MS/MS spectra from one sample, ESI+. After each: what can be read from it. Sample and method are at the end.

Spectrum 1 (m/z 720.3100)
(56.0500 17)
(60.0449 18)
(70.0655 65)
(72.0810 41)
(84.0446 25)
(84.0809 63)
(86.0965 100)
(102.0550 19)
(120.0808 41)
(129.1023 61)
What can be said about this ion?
By mass alone: 129.1023 C6H13N2O+, 120.0808 C8H10N+, 102.0550 C4H8NO2+, 86.0965 C5H12N+, 84.0809 C5H10N+, 84.0446 C4H6NO+, 72.0810 C4H10N+, 70.0655 C4H8N+, 60.0449 C2H6NO+, 56.0500 C3H6N+. Often a marker: 120.0808 (phenylalanine immonium), 86.0965 (leucine or isoleucine immonium), 84.0809 (lysine or pipecolate immonium); isomers are possible. Candidate ion formulas, none certain: C39H50N3O6S2+ (98% of fragment height). Observed at 223 s.

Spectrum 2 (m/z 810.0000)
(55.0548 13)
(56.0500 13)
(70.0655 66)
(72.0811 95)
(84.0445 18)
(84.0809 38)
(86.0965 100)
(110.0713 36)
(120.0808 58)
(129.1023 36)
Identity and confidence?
By mass alone: 129.1023 C6H13N2O+, 120.0808 C8H10N+, 110.0713 C5H8N3+, 86.0965 C5H12N+, 84.0809 C5H10N+, 84.0445 C4H6NO+, 72.0811 C4H10N+, 70.0655 C4H8N+, 56.0500 C3H6N+, 55.0548 C4H7+. Often a marker: 120.0808 (phenylalanine immonium), 110.0713 (histidine immonium), 86.0965 (leucine or isoleucine immonium); isomers are possible. Observed at 272 s.

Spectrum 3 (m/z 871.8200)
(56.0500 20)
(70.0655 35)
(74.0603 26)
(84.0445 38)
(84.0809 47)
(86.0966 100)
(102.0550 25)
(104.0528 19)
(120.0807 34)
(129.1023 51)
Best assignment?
By mass alone: 129.1023 C6H13N2O+, 120.0807 C8H10N+, 102.0550 C4H8NO2+, 86.0966 C5H12N+, 84.0809 C5H10N+, 84.0445 C4H6NO+, 74.0603 C3H8NO+, 70.0655 C4H8N+, 56.0500 C3H6N+. Often a marker: 120.0807 (phenylalanine immonium), 86.0966 (leucine or isoleucine immonium), 84.0809 (lysine or pipecolate immonium); isomers are possible. Observed at 261 s.

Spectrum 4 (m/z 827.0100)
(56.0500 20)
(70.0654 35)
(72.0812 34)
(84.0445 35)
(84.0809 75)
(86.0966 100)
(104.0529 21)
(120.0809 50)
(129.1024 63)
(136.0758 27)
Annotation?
By mass alone: 136.0758 C8H10NO+, 129.1024 C6H13N2O+, 120.0809 C8H10N+, 86.0966 C5H12N+, 84.0809 C5H10N+, 84.0445 C4H6NO+, 72.0812 C4H10N+, 70.0654 C4H8N+, 56.0500 C3H6N+. Often a marker: 136.0758 (tyrosine immonium), 120.0809 (phenylalanine immonium), 86.0966 (leucine or isoleucine immonium); isomers are possible. Observed at 259 s.

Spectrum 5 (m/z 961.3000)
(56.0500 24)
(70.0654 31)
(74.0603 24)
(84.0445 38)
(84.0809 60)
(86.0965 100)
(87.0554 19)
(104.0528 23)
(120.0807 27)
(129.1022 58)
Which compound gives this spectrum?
By mass alone: 129.1022 C6H13N2O+, 120.0807 C8H10N+, 87.0554 C3H7N2O+, 86.0965 C5H12N+, 84.0809 C5H10N+, 84.0445 C4H6NO+, 74.0603 C3H8NO+, 70.0654 C4H8N+, 56.0500 C3H6N+. Often a marker: 120.0807 (phenylalanine immonium), 86.0965 (leucine or isoleucine immonium), 84.0809 (lysine or pipecolate immonium); isomers are possible. Observed at 240 s.

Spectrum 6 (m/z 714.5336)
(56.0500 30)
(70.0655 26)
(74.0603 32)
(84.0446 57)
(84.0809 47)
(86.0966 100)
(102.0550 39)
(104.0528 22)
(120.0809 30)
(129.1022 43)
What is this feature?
By mass alone: 129.1022 C6H13N2O+, 120.0809 C8H10N+, 102.0550 C4H8NO2+, 86.0966 C5H12N+, 84.0809 C5H10N+, 84.0446 C4H6NO+, 74.0603 C3H8NO+, 70.0655 C4H8N+, 56.0500 C3H6N+. Often a marker: 120.0809 (phenylalanine immonium), 86.0966 (leucine or isoleucine immonium), 84.0809 (lysine or pipecolate immonium); isomers are possible. Observed at 258 s.

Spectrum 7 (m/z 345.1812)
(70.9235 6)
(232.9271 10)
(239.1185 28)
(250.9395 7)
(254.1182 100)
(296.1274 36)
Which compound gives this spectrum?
Losses from the precursor: C3H9NO2 to 254.1182. Candidate ion formulas, none certain: C19H25N2O4+ (72% of fragment height). Observed at 174 s.

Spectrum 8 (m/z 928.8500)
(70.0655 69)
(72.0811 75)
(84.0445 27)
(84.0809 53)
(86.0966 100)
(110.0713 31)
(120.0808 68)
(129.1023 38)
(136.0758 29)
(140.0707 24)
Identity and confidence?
By mass alone: 140.0707 C7H10NO2+, 136.0758 C8H10NO+, 129.1023 C6H13N2O+, 120.0808 C8H10N+, 110.0713 C5H8N3+, 86.0966 C5H12N+, 84.0809 C5H10N+, 84.0445 C4H6NO+, 72.0811 C4H10N+, 70.0655 C4H8N+. Often a marker: 136.0758 (tyrosine immonium), 120.0808 (phenylalanine immonium), 110.0713 (histidine immonium); isomers are possible. Observed at 280 s.

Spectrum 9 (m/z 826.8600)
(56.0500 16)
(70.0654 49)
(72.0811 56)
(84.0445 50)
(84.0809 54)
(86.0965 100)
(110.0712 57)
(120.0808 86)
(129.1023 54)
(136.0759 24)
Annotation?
By mass alone: 136.0759 C8H10NO+, 129.1023 C6H13N2O+, 120.0808 C8H10N+, 110.0712 C5H8N3+, 86.0965 C5H12N+, 84.0809 C5H10N+, 84.0445 C4H6NO+, 72.0811 C4H10N+, 70.0654 C4H8N+, 56.0500 C3H6N+. Often a marker: 136.0759 (tyrosine immonium), 120.0808 (phenylalanine immonium), 110.0712 (histidine immonium); isomers are possible. Observed at 263 s.

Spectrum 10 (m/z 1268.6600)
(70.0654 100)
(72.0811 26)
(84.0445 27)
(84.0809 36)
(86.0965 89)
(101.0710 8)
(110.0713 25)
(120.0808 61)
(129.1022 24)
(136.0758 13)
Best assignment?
By mass alone: 136.0758 C8H10NO+, 129.1022 C6H13N2O+, 120.0808 C8H10N+, 110.0713 C5H8N3+, 101.0710 C4H9N2O+, 86.0965 C5H12N+, 84.0809 C5H10N+, 84.0445 C4H6NO+, 72.0811 C4H10N+, 70.0654 C4H8N+. Often a marker: 120.0808 (phenylalanine immonium), 110.0713 (histidine immonium), 86.0965 (leucine or isoleucine immonium); isomers are possible. Observed at 273 s.

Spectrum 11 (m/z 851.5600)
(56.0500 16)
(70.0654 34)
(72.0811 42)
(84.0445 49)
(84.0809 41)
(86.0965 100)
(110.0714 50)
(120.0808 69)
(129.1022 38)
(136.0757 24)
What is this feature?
By mass alone: 136.0757 C8H10NO+, 129.1022 C6H13N2O+, 120.0808 C8H10N+, 110.0714 C5H8N3+, 86.0965 C5H12N+, 84.0809 C5H10N+, 84.0445 C4H6NO+, 72.0811 C4H10N+, 70.0654 C4H8N+, 56.0500 C3H6N+. Often a marker: 136.0757 (tyrosine immonium), 120.0808 (phenylalanine immonium), 110.0714 (histidine immonium); isomers are possible. Observed at 262 s.

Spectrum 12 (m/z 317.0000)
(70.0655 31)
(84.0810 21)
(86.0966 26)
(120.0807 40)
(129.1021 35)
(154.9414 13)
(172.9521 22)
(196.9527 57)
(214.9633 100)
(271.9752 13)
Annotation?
By mass alone: 86.0966 C5H12N+, 84.0810 C5H10N+, 70.0655 C4H8N+. Often a marker: 86.0966 (leucine or isoleucine immonium), 84.0810 (lysine or pipecolate immonium), 70.0655 (proline immonium); isomers are possible. Observed at 28 s.

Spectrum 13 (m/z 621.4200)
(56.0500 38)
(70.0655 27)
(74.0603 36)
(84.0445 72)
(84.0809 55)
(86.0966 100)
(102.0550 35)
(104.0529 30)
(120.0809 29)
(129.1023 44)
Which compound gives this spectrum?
By mass alone: 129.1023 C6H13N2O+, 120.0809 C8H10N+, 102.0550 C4H8NO2+, 86.0966 C5H12N+, 84.0809 C5H10N+, 84.0445 C4H6NO+, 74.0603 C3H8NO+, 70.0655 C4H8N+, 56.0500 C3H6N+. Often a marker: 120.0809 (phenylalanine immonium), 86.0966 (leucine or isoleucine immonium), 84.0809 (lysine or pipecolate immonium); isomers are possible. Observed at 242 s.

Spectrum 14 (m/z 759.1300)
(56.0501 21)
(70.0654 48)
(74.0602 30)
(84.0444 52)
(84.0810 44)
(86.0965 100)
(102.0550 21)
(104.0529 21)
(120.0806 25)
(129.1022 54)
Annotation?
By mass alone: 129.1022 C6H13N2O+, 120.0806 C8H10N+, 102.0550 C4H8NO2+, 86.0965 C5H12N+, 84.0810 C5H10N+, 84.0444 C4H6NO+, 74.0602 C3H8NO+, 70.0654 C4H8N+, 56.0501 C3H6N+. Often a marker: 120.0806 (phenylalanine immonium), 86.0965 (leucine or isoleucine immonium), 84.0810 (lysine or pipecolate immonium); isomers are possible. Observed at 247 s.

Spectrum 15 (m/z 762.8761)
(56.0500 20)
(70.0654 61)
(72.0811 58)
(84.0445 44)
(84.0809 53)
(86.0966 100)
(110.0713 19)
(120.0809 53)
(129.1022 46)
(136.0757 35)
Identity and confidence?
By mass alone: 136.0757 C8H10NO+, 129.1022 C6H13N2O+, 120.0809 C8H10N+, 110.0713 C5H8N3+, 86.0966 C5H12N+, 84.0809 C5H10N+, 84.0445 C4H6NO+, 72.0811 C4H10N+, 70.0654 C4H8N+, 56.0500 C3H6N+. Often a marker: 136.0757 (tyrosine immonium), 120.0809 (phenylalanine immonium), 110.0713 (histidine immonium); isomers are possible. Observed at 283 s.

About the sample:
Organism: Mus musculus
Acquired on: Q Exactive
Preparation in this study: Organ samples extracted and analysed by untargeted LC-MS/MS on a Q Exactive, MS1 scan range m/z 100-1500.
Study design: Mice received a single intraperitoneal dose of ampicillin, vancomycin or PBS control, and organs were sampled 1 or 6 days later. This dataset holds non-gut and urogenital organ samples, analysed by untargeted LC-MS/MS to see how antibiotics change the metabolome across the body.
Material: liver
Sex: female
Data set: ABX 3D Mouse Plates 22-28
